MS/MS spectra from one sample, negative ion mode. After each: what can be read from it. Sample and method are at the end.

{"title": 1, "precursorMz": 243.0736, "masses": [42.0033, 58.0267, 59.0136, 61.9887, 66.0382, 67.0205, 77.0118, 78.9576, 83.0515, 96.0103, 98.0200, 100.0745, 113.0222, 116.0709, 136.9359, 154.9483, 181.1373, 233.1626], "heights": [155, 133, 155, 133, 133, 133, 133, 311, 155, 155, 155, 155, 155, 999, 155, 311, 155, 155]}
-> Fragments with one fitting formula: 96.0103 C4H2NO2-, 59.0136 C2H3O2-. It comes off at 440 s.

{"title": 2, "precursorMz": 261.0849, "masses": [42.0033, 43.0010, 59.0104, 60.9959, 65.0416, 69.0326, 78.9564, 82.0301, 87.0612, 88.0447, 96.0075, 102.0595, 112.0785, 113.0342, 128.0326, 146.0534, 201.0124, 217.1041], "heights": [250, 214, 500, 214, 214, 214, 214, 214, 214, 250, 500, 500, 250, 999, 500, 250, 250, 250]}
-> Fragments with one fitting formula: 65.0416 C5H5-. It comes off at 440 s.

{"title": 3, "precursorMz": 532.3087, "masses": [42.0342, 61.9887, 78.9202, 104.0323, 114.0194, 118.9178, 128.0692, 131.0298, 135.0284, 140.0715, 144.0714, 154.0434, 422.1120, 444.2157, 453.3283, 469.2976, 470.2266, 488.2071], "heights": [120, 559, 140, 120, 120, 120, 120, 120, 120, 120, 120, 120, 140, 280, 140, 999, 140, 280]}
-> Ranked ion formulas (unconfirmed): C26H46NO10- (29% of fragment height). Fragments with one fitting formula: 114.0194 C4H4NO3-, 42.0342 C2H4N-. It comes off at 442 s.

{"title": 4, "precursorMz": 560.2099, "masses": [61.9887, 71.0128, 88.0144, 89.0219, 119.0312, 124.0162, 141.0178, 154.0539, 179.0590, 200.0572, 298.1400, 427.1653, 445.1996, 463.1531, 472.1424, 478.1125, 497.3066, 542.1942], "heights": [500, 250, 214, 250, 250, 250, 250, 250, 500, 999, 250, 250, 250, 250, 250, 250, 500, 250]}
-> Fragments with one fitting formula: 71.0128 C3H3O2-. It comes off at 443 s.

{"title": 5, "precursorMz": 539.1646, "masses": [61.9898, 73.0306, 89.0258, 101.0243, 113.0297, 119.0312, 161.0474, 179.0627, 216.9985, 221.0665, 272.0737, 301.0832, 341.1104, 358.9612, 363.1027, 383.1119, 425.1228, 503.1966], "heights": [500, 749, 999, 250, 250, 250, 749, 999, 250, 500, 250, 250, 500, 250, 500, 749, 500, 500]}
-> Ranked ion formulas (unconfirmed): C28H26ClF2N4O3- (89% of fragment height). Mass differences fit HCl to 503.1966. Fragments with one fitting formula: 73.0306 C3H5O2-. It comes off at 445 s.

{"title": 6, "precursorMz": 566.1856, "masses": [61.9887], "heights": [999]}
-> Ranked ion formulas (unconfirmed): C21H32N3O15- (100% of fragment height). It comes off at 445 s.

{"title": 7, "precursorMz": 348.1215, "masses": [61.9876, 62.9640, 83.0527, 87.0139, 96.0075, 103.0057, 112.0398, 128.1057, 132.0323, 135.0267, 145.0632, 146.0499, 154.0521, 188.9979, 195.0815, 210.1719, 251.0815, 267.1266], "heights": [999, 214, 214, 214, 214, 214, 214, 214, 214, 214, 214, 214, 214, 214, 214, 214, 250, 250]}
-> Ranked ion formulas (unconfirmed): C13H22N3O6S- (77% of fragment height). It comes off at 446 s.

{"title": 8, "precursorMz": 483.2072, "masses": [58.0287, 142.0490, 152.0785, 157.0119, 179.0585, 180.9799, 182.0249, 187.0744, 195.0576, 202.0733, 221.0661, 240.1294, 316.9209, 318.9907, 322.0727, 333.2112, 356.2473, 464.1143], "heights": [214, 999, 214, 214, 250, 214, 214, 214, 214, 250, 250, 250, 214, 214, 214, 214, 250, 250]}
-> Fragments with one fitting formula: 58.0287 C2H4NO-. The spectrum may be mixed. It comes off at 447 s.

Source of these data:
Source: Haliotis discus hannai
Mass spectrometer: ABI Sciex 5600 TripleTOF
Material: hepatopancreas
Treatment: 31 °C acute heat for 3 hours
Acclimation: 30 °C for 62 days
Method: negative ion mode, HILIC
Sample metadata: heat exposure: group H exposure to 31°C for 3hours; chromatography: HILIC; Acquity UPLC BEH Amide (100 x 2.1mm, 1.7µm)
Data set: Metabolomics Adaptation of Juvenile Pacific Abalone Haliotis discus hannai to Heat Stress
